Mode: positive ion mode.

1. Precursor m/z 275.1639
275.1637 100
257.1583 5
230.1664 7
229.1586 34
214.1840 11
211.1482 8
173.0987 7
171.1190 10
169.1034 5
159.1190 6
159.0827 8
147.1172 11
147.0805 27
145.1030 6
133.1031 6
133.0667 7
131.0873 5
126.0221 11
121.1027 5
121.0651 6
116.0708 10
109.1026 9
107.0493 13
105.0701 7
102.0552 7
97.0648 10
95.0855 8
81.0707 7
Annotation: [M+H]+ of C17H22O3; best candidate, uncertain: Podocarpic acid, CC1(C(=O)O)CCCC2(C)c3cc(O)ccc3CCC12. Retention 2.9 min.
Peak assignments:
- m/z 81.0707 C6H9+
- m/z 95.0855 C7H11+
- m/z 97.0648 C6H9O+
- m/z 105.0701 C8H9+
- m/z 107.0493 C7H7O+
- m/z 121.0651 C8H9O+
- m/z 147.0805 C10H11O+
- m/z 147.1172 C11H15+
- m/z 211.1482 C16H19+
- m/z 229.1586 C16H21O+
- m/z 230.1664 C16H22O+•
- m/z 275.1637 precursor
Possible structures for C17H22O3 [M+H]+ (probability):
- Podocarpic acid, CC1(C(=O)O)CCCC2(C)c3cc(O)ccc3CCC12 (0.53)
- 13-Hydroxy-8,11,13-podocarpatrien-18-oic acid, CC1(C(=O)O)CCCC2(C)c3ccc(O)cc3CCC12 (0.16)
- not listed (0.31)

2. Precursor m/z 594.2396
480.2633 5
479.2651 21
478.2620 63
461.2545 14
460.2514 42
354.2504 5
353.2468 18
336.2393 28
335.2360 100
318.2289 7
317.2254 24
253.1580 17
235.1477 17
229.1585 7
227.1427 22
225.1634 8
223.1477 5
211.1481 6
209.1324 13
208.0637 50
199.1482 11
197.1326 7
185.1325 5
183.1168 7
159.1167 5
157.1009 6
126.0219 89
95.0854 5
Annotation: Ion C26H44NO10S2+, likely [M+H]+ of C26H43NO10S2; structure open. Class: Steroids and steroid derivatives. Retention 2.9 min.
Peak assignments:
- m/z 95.0854 C7H11+
- m/z 126.0219 C2H8NO3S+
- m/z 157.1009 C12H13+
- m/z 159.1167 C12H15+
- m/z 183.1168 C14H15+
- m/z 185.1325 C14H17+
- m/z 197.1326 C15H17+
- m/z 199.1482 C15H19+
- m/z 208.0637 C7H14NO4S+
- m/z 209.1324 C16H17+
- m/z 211.1481 C16H19+
- m/z 223.1477 C17H19+
- m/z 225.1634 C17H21+
- m/z 227.1427 C16H19O+
- m/z 229.1585 C16H21O+
- m/z 235.1477 C18H19+
- m/z 253.1580 C18H21O+
- m/z 317.2254 C24H29+
- m/z 335.2360 C24H31O+
- m/z 353.2468 C24H33O2+
- m/z 460.2514 C22H38NO9+
- m/z 478.2620 C22H40NO10+
- m/z 480.2633 C22H42NO8S+

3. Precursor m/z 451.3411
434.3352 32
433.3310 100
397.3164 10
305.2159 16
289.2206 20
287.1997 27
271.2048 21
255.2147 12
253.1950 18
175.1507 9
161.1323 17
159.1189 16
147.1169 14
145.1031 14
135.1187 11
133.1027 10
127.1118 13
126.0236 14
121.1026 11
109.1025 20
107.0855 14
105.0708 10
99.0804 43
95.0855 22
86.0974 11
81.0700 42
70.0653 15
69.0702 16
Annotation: Precursor loses H2O to 433.3310. Low-mass fragments fit 161.1323 C12H17+, 147.1169 C11H15+, 107.0855 C8H11+, 105.0708 C8H9+, 95.0855 C7H11+, 86.0974 C5H12N+, 81.0700 C6H9+, 70.0653 C4H8N+, 69.0702 C5H9+. Possible markers: 70.0653 (proline immonium). No confident formula. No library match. Retention 3.0 min.

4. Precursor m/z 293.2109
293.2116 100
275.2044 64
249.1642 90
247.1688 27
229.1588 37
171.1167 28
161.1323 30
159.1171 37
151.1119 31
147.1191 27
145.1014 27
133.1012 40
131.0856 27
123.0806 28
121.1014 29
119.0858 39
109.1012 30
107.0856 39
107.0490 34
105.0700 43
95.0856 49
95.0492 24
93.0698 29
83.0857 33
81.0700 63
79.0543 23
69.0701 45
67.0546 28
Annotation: Ion formula C18H29O3+; adduct and structure open. Retention 3.0 min.
Peak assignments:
- m/z 67.0546 C5H7+
- m/z 69.0701 C5H9+
- m/z 79.0543 C6H7+
- m/z 81.0700 C6H9+
- m/z 83.0857 C6H11+
- m/z 93.0698 C7H9+
- m/z 95.0492 C6H7O+
- m/z 95.0856 C7H11+
- m/z 105.0700 C8H9+
- m/z 107.0490 C7H7O+
- m/z 107.0856 C8H11+
- m/z 109.1012 C8H13+
- m/z 119.0858 C9H11+
- m/z 121.1014 C9H13+
- m/z 123.0806 C8H11O+
- m/z 131.0856 C10H11+
- m/z 133.1012 C10H13+
- m/z 145.1014 C11H13+
- m/z 151.1119 C10H15O+
- m/z 159.1171 C12H15+
- m/z 161.1323 C12H17+
- m/z 229.1588 C16H21O+
- m/z 247.1688 C16H23O2+
- m/z 293.2116 precursor

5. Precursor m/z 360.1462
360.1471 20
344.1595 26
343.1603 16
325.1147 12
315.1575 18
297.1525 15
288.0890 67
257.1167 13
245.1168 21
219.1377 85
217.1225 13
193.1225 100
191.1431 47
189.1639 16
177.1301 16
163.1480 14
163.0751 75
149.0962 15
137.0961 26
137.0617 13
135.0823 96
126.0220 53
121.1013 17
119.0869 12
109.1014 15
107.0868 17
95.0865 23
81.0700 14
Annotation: Ion C16H26NO6S+, likely [M+H]+ of C16H25NO6S; structure open. A better scan would help confirm this. Retention 3.0 min.
Peak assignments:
- m/z 81.0700 C6H9+
- m/z 95.0865 C7H11+
- m/z 109.1014 C8H13+
- m/z 121.1013 C9H13+
- m/z 126.0220 C2H8NO3S+
- m/z 137.0961 C9H13O+
- m/z 149.0962 C10H13O+
- m/z 163.0751 C10H11O2+
- m/z 163.1480 C12H19+
- m/z 177.1301 C9H21OS+
- m/z 189.1639 C14H21+
- m/z 191.1431 C13H19O+
- m/z 193.1225 C12H17O2+
- m/z 217.1225 C14H17O2+
- m/z 219.1377 C14H19O2+
- m/z 245.1168 C15H17O3+
- m/z 257.1167 C16H17O3+
- m/z 288.0890 C12H18NO5S+
- m/z 360.1471 precursor
Possible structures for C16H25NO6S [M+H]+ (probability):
- COc1cc(CCCCCCC(=O)NCCS(=O)(=O)O)ccc1O (in silico) (0.14)
- not listed (0.86)

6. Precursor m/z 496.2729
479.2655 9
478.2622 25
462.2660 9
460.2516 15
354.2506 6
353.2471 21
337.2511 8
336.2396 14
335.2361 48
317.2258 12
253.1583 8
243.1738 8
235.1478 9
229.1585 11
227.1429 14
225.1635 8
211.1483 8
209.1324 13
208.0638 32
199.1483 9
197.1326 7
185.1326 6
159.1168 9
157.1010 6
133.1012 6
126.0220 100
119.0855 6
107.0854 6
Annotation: Ion C26H42NO6S+, likely [M+H-H2O]+ of C26H43NO7S; structure open. Class: Steroids and steroid derivatives. Retention 2.9 min.
Peak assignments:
- m/z 107.0854 C8H11+
- m/z 119.0855 C9H11+
- m/z 126.0220 C2H8NO3S+
- m/z 133.1012 C10H13+
- m/z 157.1010 C12H13+
- m/z 159.1168 C12H15+
- m/z 185.1326 C14H17+
- m/z 197.1326 C15H17+
- m/z 199.1483 C15H19+
- m/z 208.0638 C7H14NO4S+
- m/z 209.1324 C16H17+
- m/z 211.1483 C16H19+
- m/z 225.1635 C17H21+
- m/z 227.1429 C16H19O+
- m/z 229.1585 C16H21O+
- m/z 235.1478 C18H19+
- m/z 243.1738 C17H23O+
- m/z 253.1583 C18H21O+
- m/z 317.2258 C24H29+
- m/z 335.2361 C24H31O+
- m/z 337.2511 C24H33O+
- m/z 353.2471 C24H33O2+
- m/z 460.2516 C26H38NO4S+
- m/z 478.2622 C26H40NO5S+
Possible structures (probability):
- CC(CCC(=O)NCCS(=O)(=O)O)C1CCC2C3=CCC4CC(O)CCC4(C)C3=CC(O)C21C as [M+H]+ (in silico) (0.10)
- CC(CCC(=O)NCCS(=O)(=O)O)C1CCC2C3C(O)CC4CC(=O)CCC4(C)C3CC(O)C12C as [M+H-H2O]+ (0.09)
- not listed (0.81)

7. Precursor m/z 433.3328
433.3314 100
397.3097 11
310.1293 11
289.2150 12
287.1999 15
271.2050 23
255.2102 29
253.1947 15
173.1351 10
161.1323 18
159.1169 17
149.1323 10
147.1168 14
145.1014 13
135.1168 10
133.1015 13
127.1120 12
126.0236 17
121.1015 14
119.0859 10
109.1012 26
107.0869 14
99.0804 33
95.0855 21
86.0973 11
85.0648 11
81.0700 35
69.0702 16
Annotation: Low-mass fragments fit 161.1323 C12H17+, 159.1169 C12H15+, 149.1323 C11H17+, 147.1168 C11H15+, 145.1014 C11H13+, 135.1168 C10H15+, 133.1015 C10H13+, 121.1015 C9H13+, 119.0859 C9H11+, 109.1012 C8H13+, 95.0855 C7H11+, 86.0973 C5H12N+, 81.0700 C6H9+, 69.0702 C5H9+. Possible markers: 86.0973 (leucine or isoleucine immonium). No confident formula. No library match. Retention 3.0 min.

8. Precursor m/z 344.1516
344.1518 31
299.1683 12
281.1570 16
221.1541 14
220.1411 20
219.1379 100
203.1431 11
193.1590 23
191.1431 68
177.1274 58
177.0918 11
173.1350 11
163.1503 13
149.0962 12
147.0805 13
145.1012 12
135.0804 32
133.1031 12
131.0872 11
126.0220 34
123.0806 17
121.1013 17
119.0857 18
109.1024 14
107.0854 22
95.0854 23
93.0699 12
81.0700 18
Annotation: Ion C16H26NO5S+, likely [M+H]+ of C16H25NO5S; structure open. Retention 3.0 min.
Peak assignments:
- m/z 81.0700 C6H9+
- m/z 93.0699 C7H9+
- m/z 95.0854 C7H11+
- m/z 107.0854 C8H11+
- m/z 119.0857 C9H11+
- m/z 121.1013 C9H13+
- m/z 123.0806 C8H11O+
- m/z 126.0220 C2H8NO3S+
- m/z 135.0804 C9H11O+
- m/z 145.1012 C11H13+
- m/z 147.0805 C10H11O+
- m/z 149.0962 C10H13O+
- m/z 173.1350 C10H21S+
- m/z 177.0918 C11H13O2+
- m/z 177.1274 C12H17O+
- m/z 191.1431 C13H19O+
- m/z 193.1590 C13H21O+
- m/z 203.1431 C14H19O+
- m/z 219.1379 C14H19O2+
- m/z 221.1541 C14H21O2+
- m/z 344.1518 precursor

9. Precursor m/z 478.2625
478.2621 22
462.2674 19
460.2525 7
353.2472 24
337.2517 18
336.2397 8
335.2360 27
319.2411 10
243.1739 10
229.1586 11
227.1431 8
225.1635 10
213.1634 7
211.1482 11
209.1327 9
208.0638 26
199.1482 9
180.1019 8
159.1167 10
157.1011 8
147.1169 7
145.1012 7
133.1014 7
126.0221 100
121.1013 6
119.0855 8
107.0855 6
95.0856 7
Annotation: Ion formula C26H40NO5S+; adduct and structure open. Class: Steroids and steroid derivatives. A better scan would help confirm this. Retention 2.9 min.
Peak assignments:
- m/z 95.0856 C7H11+
- m/z 107.0855 C8H11+
- m/z 119.0855 C9H11+
- m/z 121.1013 C9H13+
- m/z 126.0221 C2H8NO3S+
- m/z 133.1014 C10H13+
- m/z 145.1012 C11H13+
- m/z 147.1169 C11H15+
- m/z 157.1011 C12H13+
- m/z 159.1167 C12H15+
- m/z 180.1019 C10H14NO2+
- m/z 199.1482 C15H19+
- m/z 208.0638 C7H14NO4S+
- m/z 209.1327 C16H17+
- m/z 211.1482 C16H19+
- m/z 213.1634 C16H21+
- m/z 225.1635 C17H21+
- m/z 227.1431 C16H19O+
- m/z 229.1586 C16H21O+
- m/z 243.1739 C17H23O+
- m/z 319.2411 C24H31+
- m/z 335.2360 C24H31O+
- m/z 337.2517 C24H33O+
- m/z 353.2472 C24H33O2+
- m/z 460.2525 C26H38NO4S+
- m/z 478.2621 precursor

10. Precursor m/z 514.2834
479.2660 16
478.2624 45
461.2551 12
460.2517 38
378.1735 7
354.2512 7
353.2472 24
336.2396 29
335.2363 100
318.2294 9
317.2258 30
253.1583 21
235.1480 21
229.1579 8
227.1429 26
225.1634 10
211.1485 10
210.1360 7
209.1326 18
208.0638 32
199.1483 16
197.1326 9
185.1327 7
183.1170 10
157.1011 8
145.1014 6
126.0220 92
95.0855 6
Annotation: [M+H]+ of C26H43NO7S; best candidate, uncertain: 7-oxo-taurodeoxycholate, CC(CCC(=O)NCCS(=O)(=O)O)C1CCC2C3C(=O)CC4CC(O)CCC4(C)C3CC(O)C12C. Class: Steroids and steroid derivatives. Retention 2.9 min.
Peak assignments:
- m/z 95.0855 C7H11+
- m/z 126.0220 C2H8NO3S+
- m/z 145.1014 C11H13+
- m/z 157.1011 C12H13+
- m/z 183.1170 C14H15+
- m/z 185.1327 C14H17+
- m/z 197.1326 C15H17+
- m/z 199.1483 C15H19+
- m/z 208.0638 C7H14NO4S+
- m/z 209.1326 C16H17+
- m/z 211.1485 C16H19+
- m/z 225.1634 C17H21+
- m/z 227.1429 C16H19O+
- m/z 229.1579 C16H21O+
- m/z 235.1480 C18H19+
- m/z 253.1583 C18H21O+
- m/z 317.2258 C24H29+
- m/z 335.2363 C24H31O+
- m/z 353.2472 C24H33O2+
- m/z 460.2517 C26H38NO4S+
- m/z 478.2624 C26H40NO5S+
Possible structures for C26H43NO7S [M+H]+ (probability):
- 7-oxo-taurodeoxycholate, CC(CCC(=O)NCCS(=O)(=O)O)C1CCC2C3C(=O)CC4CC(O)CCC4(C)C3CC(O)C12C (0.54)
- not listed (0.46)

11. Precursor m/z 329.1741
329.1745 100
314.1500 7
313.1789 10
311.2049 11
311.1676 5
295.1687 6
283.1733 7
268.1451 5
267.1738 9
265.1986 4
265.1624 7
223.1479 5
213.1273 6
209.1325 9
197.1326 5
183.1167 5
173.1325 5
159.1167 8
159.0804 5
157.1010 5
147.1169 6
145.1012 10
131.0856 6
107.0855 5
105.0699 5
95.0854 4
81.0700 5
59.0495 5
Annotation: Best ion formula, uncertain: C20H25O4+. A better scan would help confirm this. Retention 2.9 min.
Peak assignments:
- m/z 59.0495 C3H7O+
- m/z 81.0700 C6H9+
- m/z 95.0854 C7H11+
- m/z 105.0699 C8H9+
- m/z 107.0855 C8H11+
- m/z 131.0856 C10H11+
- m/z 145.1012 C11H13+
- m/z 147.1169 C11H15+
- m/z 157.1010 C12H13+
- m/z 159.0804 C11H11O+
- m/z 159.1167 C12H15+
- m/z 173.1325 C13H17+
- m/z 183.1167 C14H15+
- m/z 197.1326 C15H17+
- m/z 209.1325 C16H17+
- m/z 213.1273 C15H17O+
- m/z 223.1479 C17H19+
- m/z 267.1738 C19H23O+
- m/z 268.1451 C18H20O2+•
- m/z 314.1500 C19H22O4+•
- m/z 329.1745 precursor

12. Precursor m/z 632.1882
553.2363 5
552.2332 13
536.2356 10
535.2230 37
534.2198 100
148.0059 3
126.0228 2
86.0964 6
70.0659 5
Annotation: Precursor loses SO3 to 552.2332. Low-mass fragments fit 86.0964 C5H12N+. No confident formula. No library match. Retention 3.0 min.

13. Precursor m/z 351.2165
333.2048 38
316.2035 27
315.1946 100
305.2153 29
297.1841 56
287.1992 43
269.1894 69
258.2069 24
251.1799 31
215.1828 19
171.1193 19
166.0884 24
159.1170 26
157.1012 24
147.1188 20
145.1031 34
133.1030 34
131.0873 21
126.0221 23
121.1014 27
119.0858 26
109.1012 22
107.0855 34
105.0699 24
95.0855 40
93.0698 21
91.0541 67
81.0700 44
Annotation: Ion C20H31O5+, likely [M+H]+ of C20H30O5; structure open. Retention 2.9 min.
Peak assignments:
- m/z 81.0700 C6H9+
- m/z 91.0541 C7H7+
- m/z 93.0698 C7H9+
- m/z 95.0855 C7H11+
- m/z 105.0699 C8H9+
- m/z 107.0855 C8H11+
- m/z 109.1012 C8H13+
- m/z 119.0858 C9H11+
- m/z 121.1014 C9H13+
- m/z 157.1012 C12H13+
- m/z 159.1170 C12H15+
- m/z 251.1799 C19H23+
- m/z 269.1894 C19H25O+
- m/z 287.1992 C19H27O2+
- m/z 297.1841 C20H25O2+
- m/z 315.1946 C20H27O3+
- m/z 316.2035 C20H28O3+•
- m/z 333.2048 C20H29O4+

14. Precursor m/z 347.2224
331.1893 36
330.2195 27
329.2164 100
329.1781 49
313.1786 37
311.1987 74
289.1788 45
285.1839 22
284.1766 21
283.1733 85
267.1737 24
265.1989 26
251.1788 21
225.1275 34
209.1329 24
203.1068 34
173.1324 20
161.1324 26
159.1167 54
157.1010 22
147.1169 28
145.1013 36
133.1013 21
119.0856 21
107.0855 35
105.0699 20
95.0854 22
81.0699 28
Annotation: Ion C21H31O4+, likely [M+H]+ of C21H30O4; structure open. Retention 2.9 min.
Peak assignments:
- m/z 81.0699 C6H9+
- m/z 95.0854 C7H11+
- m/z 105.0699 C8H9+
- m/z 107.0855 C8H11+
- m/z 119.0856 C9H11+
- m/z 133.1013 C10H13+
- m/z 145.1013 C11H13+
- m/z 147.1169 C11H15+
- m/z 157.1010 C12H13+
- m/z 159.1167 C12H15+
- m/z 161.1324 C12H17+
- m/z 173.1324 C13H17+
- m/z 203.1068 C13H15O2+
- m/z 251.1788 C19H23+
- m/z 267.1737 C19H23O+
- m/z 285.1839 C19H25O2+
- m/z 289.1788 C18H25O3+
- m/z 311.1987 C21H27O2+
- m/z 313.1786 C20H25O3+
- m/z 331.1893 C20H27O4+

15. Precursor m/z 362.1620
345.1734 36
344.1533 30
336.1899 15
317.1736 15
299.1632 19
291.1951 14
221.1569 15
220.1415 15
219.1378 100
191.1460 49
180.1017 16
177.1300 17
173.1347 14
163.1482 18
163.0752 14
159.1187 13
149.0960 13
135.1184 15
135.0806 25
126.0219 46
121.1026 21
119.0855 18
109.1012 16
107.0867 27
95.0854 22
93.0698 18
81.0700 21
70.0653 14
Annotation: Best ion formula, uncertain: C16H28NO6S+. Retention 3.0 min.
Peak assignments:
- m/z 70.0653 C4H8N+
- m/z 81.0700 C6H9+
- m/z 93.0698 C7H9+
- m/z 95.0854 C7H11+
- m/z 109.1012 C8H13+
- m/z 119.0855 C9H11+
- m/z 126.0219 C2H8NO3S+
- m/z 135.0806 C9H11O+
- m/z 149.0960 C10H13O+
- m/z 163.0752 C10H11O2+
- m/z 163.1482 C12H19+
- m/z 177.1300 C9H21OS+
- m/z 180.1017 C10H14NO2+
- m/z 191.1460 C10H23OS+
- m/z 219.1378 C14H19O2+
- m/z 221.1569 C11H25O2S+
- m/z 344.1533 C16H26NO5S+

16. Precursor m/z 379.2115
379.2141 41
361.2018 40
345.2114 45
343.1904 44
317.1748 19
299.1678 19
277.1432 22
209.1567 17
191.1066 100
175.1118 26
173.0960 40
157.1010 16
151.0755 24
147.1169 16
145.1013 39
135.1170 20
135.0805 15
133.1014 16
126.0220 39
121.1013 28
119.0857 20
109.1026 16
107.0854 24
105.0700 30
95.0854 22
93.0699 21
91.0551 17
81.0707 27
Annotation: Ion formula C21H31O6+; adduct and structure open. A better scan would help confirm this. Retention 3.0 min.
Peak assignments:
- m/z 81.0707 C6H9+
- m/z 91.0551 C7H7+
- m/z 93.0699 C7H9+
- m/z 95.0854 C7H11+
- m/z 105.0700 C8H9+
- m/z 107.0854 C8H11+
- m/z 119.0857 C9H11+
- m/z 121.1013 C9H13+
- m/z 133.1014 C10H13+
- m/z 135.0805 C9H11O+
- m/z 135.1170 C10H15+
- m/z 145.1013 C11H13+
- m/z 147.1169 C11H15+
- m/z 151.0755 C9H11O2+
- m/z 157.1010 C12H13+
- m/z 173.0960 C12H13O+
- m/z 175.1118 C12H15O+
- m/z 191.1066 C12H15O2+
- m/z 277.1432 C16H21O4+
- m/z 317.1748 C19H25O4+
- m/z 343.1904 C21H27O4+
- m/z 361.2018 C21H29O5+
- m/z 379.2141 precursor

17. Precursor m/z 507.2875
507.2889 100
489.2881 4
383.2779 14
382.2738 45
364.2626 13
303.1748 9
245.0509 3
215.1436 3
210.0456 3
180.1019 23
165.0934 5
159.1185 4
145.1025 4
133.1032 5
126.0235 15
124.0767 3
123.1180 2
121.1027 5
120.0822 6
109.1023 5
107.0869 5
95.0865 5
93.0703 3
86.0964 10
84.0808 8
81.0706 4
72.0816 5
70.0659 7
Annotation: Low-mass fragments fit 124.0767 C7H10NO+, 95.0865 C7H11+, 93.0703 C7H9+, 86.0964 C5H12N+, 84.0808 C5H10N+, 81.0706 C6H9+, 72.0816 C4H10N+, 70.0659 C4H8N+. Possible markers: 86.0964 (leucine or isoleucine immonium), 84.0808 (lysine or pipecolate immonium). No confident formula. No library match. Retention 3.0 min.

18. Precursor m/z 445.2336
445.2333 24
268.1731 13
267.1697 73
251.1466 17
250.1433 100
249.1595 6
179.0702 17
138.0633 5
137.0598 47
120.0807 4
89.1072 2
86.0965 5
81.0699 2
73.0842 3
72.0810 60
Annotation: [M+H]+ of C24H32N2O6; best candidate, uncertain: JBIR-94, COc1cc(CCC(=O)NCCCCNC(=O)CCc2ccc(O)c(OC)c2)ccc1O. Retention 2.9 min.
Peak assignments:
- m/z 72.0810 C4H10N+
- m/z 86.0965 C5H12N+
- m/z 137.0598 C8H9O2+
- m/z 179.0702 C10H11O3+
- m/z 249.1595 C14H21N2O2+
- m/z 250.1433 C14H20NO3+
- m/z 267.1697 C14H23N2O3+
- m/z 445.2333 precursor
Possible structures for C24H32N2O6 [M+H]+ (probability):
- JBIR-94, COc1cc(CCC(=O)NCCCCNC(=O)CCc2ccc(O)c(OC)c2)ccc1O (0.69)
- not listed (0.31)

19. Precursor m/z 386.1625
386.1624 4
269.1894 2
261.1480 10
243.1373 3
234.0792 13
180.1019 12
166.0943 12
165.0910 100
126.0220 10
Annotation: [M+H]+ of C18H27NO6S; best candidate, uncertain: alpha-CEHC taurine, Cc1c(C)c2c(c(C)c1O)CCC(C)(CCC(=O)NCCS(=O)(=O)O)O2. Class: Benzopyrans. Retention 2.9 min.
Peak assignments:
- m/z 126.0220 C2H8NO3S+
- m/z 165.0910 C10H13O2+
- m/z 180.1019 C10H14NO2+
- m/z 234.0792 C9H16NO4S+
- m/z 261.1480 C16H21O3+
- m/z 386.1624 precursor
Possible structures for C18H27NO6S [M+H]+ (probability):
- alpha-CEHC taurine, Cc1c(C)c2c(c(C)c1O)CCC(C)(CCC(=O)NCCS(=O)(=O)O)O2 (0.68)
- not listed (0.32)

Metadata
Organism: Mus musculus
MS platform: Q-Exactive
Preparation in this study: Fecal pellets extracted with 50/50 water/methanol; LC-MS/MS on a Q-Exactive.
Setting: In chamber
Cage: 6
Latitude and longitude as deposited: 32.84 N, 117.26 W
Genotype: LDLR knockout
Extract: 50/50 water/methanol
Medium: high-fat diet
Material: feces
Dose: 6 weeks
Treatment: intermittent hypoxia (IHH)
Time: collection 6
Title: Mouse Fecal Metabolites
